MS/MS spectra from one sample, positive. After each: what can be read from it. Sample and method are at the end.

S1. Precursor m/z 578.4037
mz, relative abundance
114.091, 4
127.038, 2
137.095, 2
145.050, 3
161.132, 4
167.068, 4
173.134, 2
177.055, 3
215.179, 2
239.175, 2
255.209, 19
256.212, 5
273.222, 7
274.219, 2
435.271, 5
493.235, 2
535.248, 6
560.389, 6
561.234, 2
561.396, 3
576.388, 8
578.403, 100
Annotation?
[M+H]+ of C33H55NO7; a weak lead is CC1CCC2(NC1)OC1CC3C4CCC5CC(OC6OC(CO)C(O)C(O)C6O)CCC5(C)C4CCC3(C)C1C2C or something close to it. Class: Steroids and steroid derivatives. Retention 3.3 min.
Fragment ions: 578.403 precursor; 435.271 C25H39O6+; 273.222 C19H29O+; 255.209 C19H27+; 215.179 C16H23+; 177.055 C10H9O3+; 161.132 C12H17+; 145.050 C6H9O4+; 137.095 C9H13O+; 114.091 C6H12NO+
Chance of each structure for C33H55NO7 [M+H]+: CC1CCC2(NC1)OC1CC3C4CCC5CC(OC6OC(CO)C(O)C(O)C6O)CCC5(C)C4CCC3(C)C1C2C 0.54; none of these 0.46

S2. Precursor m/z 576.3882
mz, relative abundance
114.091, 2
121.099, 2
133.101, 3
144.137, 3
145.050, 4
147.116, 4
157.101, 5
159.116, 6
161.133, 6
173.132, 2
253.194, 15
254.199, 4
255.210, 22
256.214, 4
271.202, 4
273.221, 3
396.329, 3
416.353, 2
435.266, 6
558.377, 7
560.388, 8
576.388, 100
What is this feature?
[M+H]+ of C33H53NO7; a weak lead is 3beta-{O-glucopyranosyloxy}-22alphaN-spirosol-5-ene, CC1CCC2(NC1)OC1CC3C4CC=C5CC(OC6OC(CO)C(O)C(O)C6O)CCC5(C)C4CCC3(C)C1C2C or something close to it. Class: Steroids and steroid derivatives. Retention 3.2 min.
Fragment ions: 576.388 precursor; 558.377 C33H52NO6+ (H2O lost); 416.353 C27H46NO2+; 273.221 C19H29O+; 255.210 C19H27+; 253.194 C19H25+; 173.132 C13H17+; 161.133 C12H17+; 159.116 C12H15+; 157.101 C12H13+; 147.116 C11H15+; 145.050 C6H9O4+; 144.137 C8H18NO+; 133.101 C10H13+; 114.091 C6H12NO+
Chance of each structure for C33H53NO7 [M+H]+: 3beta-{O-glucopyranosyloxy}-22alphaN-spirosol-5-ene, CC1CCC2(NC1)OC1CC3C4CC=C5CC(OC6OC(CO)C(O)C(O)C6O)CCC5(C)C4CCC3(C)C1C2C 0.57; CC1CC(O)C2C(C)C3C(CC4C5CC=C6CC(OC7OC(CO)C(O)C(O)C7O)CCC6(C)C5CCC43C)N2C1 0.04; none of these 0.39

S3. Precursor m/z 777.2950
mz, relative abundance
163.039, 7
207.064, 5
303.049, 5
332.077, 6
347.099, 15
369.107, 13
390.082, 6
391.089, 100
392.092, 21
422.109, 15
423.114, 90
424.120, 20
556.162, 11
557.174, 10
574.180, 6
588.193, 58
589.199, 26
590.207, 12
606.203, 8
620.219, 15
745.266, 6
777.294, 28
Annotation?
Best ion formula, uncertain: C36H50NaO17+. Another ion of the same compound would help confirm this. Retention 3.3 min.
Fragment ions: 777.294 precursor; 745.266 C35H46NaO16+ (CH4O lost); 557.174 C21H33O17+; 391.089 C15H19O12+; 347.099 C14H19O10+; 163.039 C9H7O3+

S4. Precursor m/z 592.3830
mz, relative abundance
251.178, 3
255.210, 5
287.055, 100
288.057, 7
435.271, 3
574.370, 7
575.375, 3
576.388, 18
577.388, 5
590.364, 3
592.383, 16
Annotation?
Best ion formula, uncertain: C33H54NO8+. Class: Steroids and steroid derivatives. Retention 3.0 min.
Fragment ions: 592.383 precursor; 574.370 C33H52NO7+ (H2O lost); 287.055 C15H11O6+; 255.210 C19H27+

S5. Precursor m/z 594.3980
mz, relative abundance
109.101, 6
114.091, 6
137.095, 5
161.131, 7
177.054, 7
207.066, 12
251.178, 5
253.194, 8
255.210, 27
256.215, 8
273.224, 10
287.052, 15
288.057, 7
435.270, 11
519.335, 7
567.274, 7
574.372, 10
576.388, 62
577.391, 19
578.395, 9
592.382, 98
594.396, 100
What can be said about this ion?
Ion formula C33H56NO8+; adduct and structure open. This scan alone may not settle the call. Retention 3.2 min.

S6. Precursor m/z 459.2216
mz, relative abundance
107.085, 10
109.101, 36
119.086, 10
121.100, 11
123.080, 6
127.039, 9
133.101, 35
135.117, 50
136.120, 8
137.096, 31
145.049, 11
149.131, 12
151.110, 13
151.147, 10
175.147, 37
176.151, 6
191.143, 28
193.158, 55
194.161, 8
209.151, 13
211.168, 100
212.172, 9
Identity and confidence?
[M+H]+ of C22H34O10; a weak lead is CC1=CC(=O)CC(C)(C)C1CCC(C)OC1OC(COC(=O)CC(=O)O)C(O)C(O)C1O or something close to it. Class: Fatty Acyls. Retention 3.3 min.
Fragment ions: 211.168 C13H23O2+; 193.158 C13H21O+; 191.143 C13H19O+; 175.147 C13H19+; 151.147 C11H19+; 149.131 C11H17+; 145.049 C6H9O4+; 137.096 C9H13O+; 135.117 C10H15+; 133.101 C10H13+; 127.039 C6H7O3+; 123.080 C8H11O+; 121.100 C9H13+; 119.086 C9H11+; 109.101 C8H13+; 107.085 C8H11+
Chance of each structure for C22H34O10 [M+H]+: CC1=CC(=O)CC(C)(C)C1CCC(C)OC1OC(COC(=O)CC(=O)O)C(O)C(O)C1O 0.66; none of these 0.34

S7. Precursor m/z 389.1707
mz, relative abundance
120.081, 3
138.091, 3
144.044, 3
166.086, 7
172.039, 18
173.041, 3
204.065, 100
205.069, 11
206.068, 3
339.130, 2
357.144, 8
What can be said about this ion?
C20H25N2O6+; most likely C20H24N2O6 as [M+H]+. No structure assigned. Retention 3.3 min.
Fragment ions: 357.144 C19H21N2O5+ (CH4O lost); 204.065 C11H10NO3+; 172.039 C10H6NO2+; 166.086 C9H12NO2+

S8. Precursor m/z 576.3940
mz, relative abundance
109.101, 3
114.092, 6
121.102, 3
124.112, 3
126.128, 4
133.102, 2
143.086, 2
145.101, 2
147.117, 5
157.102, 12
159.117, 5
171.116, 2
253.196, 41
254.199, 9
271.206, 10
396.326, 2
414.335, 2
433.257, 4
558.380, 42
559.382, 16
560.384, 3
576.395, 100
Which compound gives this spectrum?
By mass alone: 159.117 C12H15+, 157.102 C12H13+, 147.117 C11H15+, 145.101 C11H13+, 133.102 C10H13+, 126.128 C8H16N+, 124.112 C8H14N+, 121.102 C9H13+, 114.092 C6H12NO+, 109.101 C8H13+. Retention 3.4 min.

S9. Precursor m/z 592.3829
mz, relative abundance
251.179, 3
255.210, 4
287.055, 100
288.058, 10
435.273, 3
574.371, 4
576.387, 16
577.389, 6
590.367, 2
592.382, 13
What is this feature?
Best ion formula, uncertain: C33H54NO8+. Retention 3.0 min.
Fragment ions: 592.382 precursor; 287.055 C15H11O6+

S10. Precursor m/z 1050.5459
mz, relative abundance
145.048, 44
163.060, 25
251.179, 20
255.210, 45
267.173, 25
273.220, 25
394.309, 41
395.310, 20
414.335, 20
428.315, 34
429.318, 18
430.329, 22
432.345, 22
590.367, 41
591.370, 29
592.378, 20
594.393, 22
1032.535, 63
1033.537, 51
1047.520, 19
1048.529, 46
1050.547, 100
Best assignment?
Likely Lycoperoside H, CC1CNC2C(C)C3C(CC4C5CCC6CC(OC7OC(CO)C(OC8OC(CO)C(O)C(OC9OCC(O)C(O)C9O)C8OC8OC(CO)C(O)C(O)C8O)C(O)C7O)CCC6(C)C5CCC43C)OC2(O)C1 or a close isomer (C50H83NO22, [M+H]+). Class: Steroids and steroid derivatives. Retention 3.1 min.
Fragment ions: 1050.547 precursor; 1033.537 C50H83NO21+•; 1032.535 C50H82NO21+ (H2O lost); 591.370 C30H55O11+; 590.367 C33H52NO8+; 432.345 C27H46NO3+; 430.329 C27H44NO3+; 429.318 C24H45O6+; 428.315 C27H42NO3+; 414.335 C27H44NO2+; 394.309 C27H40NO+; 273.220 C19H29O+; 267.173 C19H23O+; 255.210 C19H27+; 251.179 C19H23+; 163.060 C6H11O5+; 145.048 C6H9O4+

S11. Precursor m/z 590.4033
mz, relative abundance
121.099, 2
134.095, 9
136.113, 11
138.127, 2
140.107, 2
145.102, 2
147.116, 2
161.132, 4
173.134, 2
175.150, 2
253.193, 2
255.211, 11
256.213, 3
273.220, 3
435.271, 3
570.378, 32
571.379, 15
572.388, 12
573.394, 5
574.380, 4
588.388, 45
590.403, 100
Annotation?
By mass alone: 161.132 C12H17+, 147.116 C11H15+, 136.113 C9H14N+, 134.095 C9H12N+. Retention 3.3 min.

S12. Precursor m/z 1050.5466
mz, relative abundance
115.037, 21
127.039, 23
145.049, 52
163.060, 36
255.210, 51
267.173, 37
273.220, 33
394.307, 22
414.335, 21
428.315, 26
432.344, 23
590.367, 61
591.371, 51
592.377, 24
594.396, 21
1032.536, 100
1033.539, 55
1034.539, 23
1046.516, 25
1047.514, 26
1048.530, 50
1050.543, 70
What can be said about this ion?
C50H84NO22+; most likely C50H83NO22 as [M+H]+. No structure assigned. Retention 3.1 min.
Fragment ions: 1050.543 precursor; 1033.539 C50H83NO21+•; 1032.536 C50H82NO21+ (H2O lost); 591.371 C30H55O11+; 590.367 C33H52NO8+; 428.315 C27H42NO3+; 414.335 C27H44NO2+; 273.220 C19H29O+; 267.173 C19H23O+; 255.210 C19H27+; 163.060 C6H11O5+; 145.049 C6H9O4+; 127.039 C6H7O3+

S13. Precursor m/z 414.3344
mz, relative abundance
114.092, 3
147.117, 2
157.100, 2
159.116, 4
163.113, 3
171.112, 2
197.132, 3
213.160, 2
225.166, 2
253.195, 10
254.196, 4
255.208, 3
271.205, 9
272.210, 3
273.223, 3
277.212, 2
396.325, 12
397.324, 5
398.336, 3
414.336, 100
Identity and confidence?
Tentatively Solasodine, CC1CCC2(NC1)OC1CC3C4CC=C5CC(O)CCC5(C)C4CCC3(C)C1C2C (C27H43NO2, [M+H]+). Class: Steroids and steroid derivatives. This scan alone may not settle the call. Retention 3.4 min.
Fragment ions: 414.336 precursor; 396.325 C27H42NO+ (H2O lost); 271.205 C19H27O+; 253.195 C19H25+; 197.132 C15H17+; 159.116 C12H15+; 147.117 C11H15+; 114.092 C6H12NO+
Chance of each structure for C27H43NO2 [M+H]+: Solasodine, CC1CCC2(NC1)OC1CC3C4CC=C5CC(O)CCC5(C)C4CCC3(C)C1C2C 0.52; none of these 0.48

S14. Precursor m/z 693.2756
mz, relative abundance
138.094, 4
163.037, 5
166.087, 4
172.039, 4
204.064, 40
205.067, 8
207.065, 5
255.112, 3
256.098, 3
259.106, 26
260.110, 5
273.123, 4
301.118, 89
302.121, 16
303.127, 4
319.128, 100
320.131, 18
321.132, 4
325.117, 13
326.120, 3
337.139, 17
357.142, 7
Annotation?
Best ion formula, uncertain: C35H41N4O11+. Retention 3.1 min.
Fragment ions: 337.139 C16H21N2O6+; 325.117 C18H17N2O4+; 319.128 C16H19N2O5+; 301.118 C16H17N2O4+; 259.106 C14H15N2O3+; 207.065 C11H11O4+; 204.064 C11H10NO3+

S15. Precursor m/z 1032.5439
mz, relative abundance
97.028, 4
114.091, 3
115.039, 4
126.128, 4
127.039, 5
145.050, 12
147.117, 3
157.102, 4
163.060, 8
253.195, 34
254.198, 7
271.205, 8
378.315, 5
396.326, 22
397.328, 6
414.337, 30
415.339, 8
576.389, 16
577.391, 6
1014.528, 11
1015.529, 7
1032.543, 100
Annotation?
Likely Dehydrotomatine, CC1CCC2(NC1)OC1CC3C4CC=C5CC(OC6OC(CO)C(OC7OC(CO)C(O)C(OC8OCC(O)C(O)C8O)C7OC7OC(CO)C(O)C(O)C7O)C(O)C6O)CCC5(C)C4CCC3(C)C1C2C or a close isomer (C50H81NO21, [M+H]+). Class: Steroids and steroid derivatives. Retention 3.4 min.
Fragment ions: 1032.543 precursor; 1015.529 C50H81NO20+•; 1014.528 C50H80NO20+ (H2O lost); 576.389 C33H54NO7+; 414.337 C27H44NO2+; 396.326 C27H42NO+; 378.315 C27H40N+; 271.205 C19H27O+; 253.195 C19H25+; 163.060 C6H11O5+; 157.102 C12H13+; 147.117 C11H15+; 145.050 C6H9O4+; 127.039 C6H7O3+; 126.128 C8H16N+; 115.039 C5H7O3+; 114.091 C6H12NO+; 97.028 C5H5O2+
Chance of each structure for C50H81NO21 [M+H]+: Dehydrotomatine, CC1CCC2(NC1)OC1CC3C4CC=C5CC(OC6OC(CO)C(OC7OC(CO)C(O)C(OC8OCC(O)C(O)C8O)C7OC7OC(CO)C(O)C(O)C7O)C(O)C6O)CCC5(C)C4CCC3(C)C1C2C 0.44; none of these 0.56

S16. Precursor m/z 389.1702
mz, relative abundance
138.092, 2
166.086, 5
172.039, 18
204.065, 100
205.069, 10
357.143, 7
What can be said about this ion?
C20H25N2O6+; most likely C20H24N2O6 as [M+H]+. No structure assigned. Retention 3.3 min.
Fragment ions: 357.143 C19H21N2O5+ (CH4O lost); 204.065 C11H10NO3+; 172.039 C10H6NO2+; 166.086 C9H12NO2+

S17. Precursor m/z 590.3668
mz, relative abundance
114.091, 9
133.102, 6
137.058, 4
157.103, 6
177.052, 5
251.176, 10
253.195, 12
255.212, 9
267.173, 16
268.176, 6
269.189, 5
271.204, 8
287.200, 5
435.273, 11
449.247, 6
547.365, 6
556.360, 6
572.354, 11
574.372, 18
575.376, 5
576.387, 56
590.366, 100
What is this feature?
Losses from the precursor: H2O to 572.354. By mass alone: 133.102 C10H13+. Retention 3.1 min.

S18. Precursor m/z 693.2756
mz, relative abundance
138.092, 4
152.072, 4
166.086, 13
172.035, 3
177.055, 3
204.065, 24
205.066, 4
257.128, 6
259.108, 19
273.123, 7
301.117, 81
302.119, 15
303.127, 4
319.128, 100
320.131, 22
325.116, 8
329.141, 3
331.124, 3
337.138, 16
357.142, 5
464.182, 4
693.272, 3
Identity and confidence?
C35H41N4O11+; most likely C35H40N4O11 as [M+H]+. No structure assigned. Retention 3.1 min.
Fragment ions: 693.272 precursor; 337.138 C16H21N2O6+; 325.116 C18H17N2O4+; 319.128 C16H19N2O5+; 301.117 C16H17N2O4+; 273.123 C15H17N2O3+; 259.108 C14H15N2O3+; 257.128 C15H17N2O2+; 204.065 C11H10NO3+; 166.086 C9H12NO2+
Chance of each structure for C35H40N4O11 [M+H]+: COC(=O)C1C(=O)c2c([nH]c(Cc3[nH]c(C=O)c(C)c3CCO)c2C)C1c1[nH]c(C=C2NC(=O)C(C(O)C(O)O)=C2C)c(C)c1CCC(=O)O (in silico) 0.05; COC(=O)C1C(=O)c2c([nH]c(Cc3[nH]c(C=O)c(C)c3CCO)c2C)C1c1[nH]c(C=C2NC(=O)C(C(O)CO)=C2CO)c(C)c1CCC(=O)O (in silico) 0.05; none of these 0.90

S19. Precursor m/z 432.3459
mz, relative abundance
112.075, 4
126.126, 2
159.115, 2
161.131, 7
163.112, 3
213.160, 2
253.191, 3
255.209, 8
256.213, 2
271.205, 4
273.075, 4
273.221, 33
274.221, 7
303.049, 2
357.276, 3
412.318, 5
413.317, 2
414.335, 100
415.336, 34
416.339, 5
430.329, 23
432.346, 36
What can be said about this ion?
[M+H]+ of C27H45NO3; a weak lead is CC1CNC2C(C)C3C(CC4C5CCC6CC(O)CCC6(C)C5CCC43C)OC2(O)C1 or something close to it. Class: Steroids and steroid derivatives. Retention 3.0 min.
Fragment ions: 432.346 precursor; 414.335 C27H44NO2+ (H2O lost); 273.221 C19H29O+; 255.209 C19H27+; 161.131 C12H17+
Chance of each structure for C27H45NO3 [M+H]+: CC1CNC2C(C)C3C(CC4C5CCC6CC(O)CCC6(C)C5CCC43C)OC2(O)C1 0.35; CC1CNC2(CC1O)OC1CC3C4CCC5CC(O)CCC5(C)C4CCC3(C)C1C2C 0.06; Peimine, CC1CCC2N(C1)CC1C3CC4C(CC(O)C5CC(O)CCC54C)C3CCC1C2(C)O 0.03; none of these 0.56

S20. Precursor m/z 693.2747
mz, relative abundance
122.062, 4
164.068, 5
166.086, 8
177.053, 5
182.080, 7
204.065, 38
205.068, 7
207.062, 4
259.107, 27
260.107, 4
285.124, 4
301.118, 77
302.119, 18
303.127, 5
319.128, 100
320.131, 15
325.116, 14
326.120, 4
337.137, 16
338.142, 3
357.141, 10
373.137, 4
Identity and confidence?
C35H41N4O11+; most likely C35H40N4O11 as [M+H]+. No structure assigned. Retention 3.0 min.
Fragment ions: 337.137 C16H21N2O6+; 319.128 C16H19N2O5+; 301.118 C16H17N2O4+; 259.107 C14H15N2O3+; 207.062 C6H11N2O6+; 204.065 C11H10NO3+; 182.080 C9H12NO3+; 166.086 C9H12NO2+
Chance of each structure for C35H40N4O11 [M+H]+: COC(=O)C1C(=O)c2c([nH]c(Cc3[nH]c(C=O)c(C)c3CCO)c2C)C1c1[nH]c(C=C2NC(=O)C(C(O)CO)=C2CO)c(C)c1CCC(=O)O (in silico) 0.11; none of these 0.89

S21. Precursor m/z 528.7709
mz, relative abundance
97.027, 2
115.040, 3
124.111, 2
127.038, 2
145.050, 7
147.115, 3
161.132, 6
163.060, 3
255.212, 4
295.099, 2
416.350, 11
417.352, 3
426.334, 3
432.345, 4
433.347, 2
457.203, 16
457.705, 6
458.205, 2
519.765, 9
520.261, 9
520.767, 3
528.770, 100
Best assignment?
By mass alone: 161.132 C12H17+, 115.040 C5H7O3+. Retention 3.2 min.

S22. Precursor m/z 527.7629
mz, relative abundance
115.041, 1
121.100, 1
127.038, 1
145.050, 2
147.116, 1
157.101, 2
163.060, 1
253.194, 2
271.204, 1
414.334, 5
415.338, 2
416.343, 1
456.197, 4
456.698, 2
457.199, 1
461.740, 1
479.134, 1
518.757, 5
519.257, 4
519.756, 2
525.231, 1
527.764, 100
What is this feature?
By mass alone: 157.101 C12H13+, 147.116 C11H15+. Retention 3.4 min.

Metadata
Species: Solanum lycopersicum
Instrument: maXis
Material: worm-damaged petiole
Method: maXis QTOF, C18, positive mode
Project: 3D Nightshade MaXis
Tags: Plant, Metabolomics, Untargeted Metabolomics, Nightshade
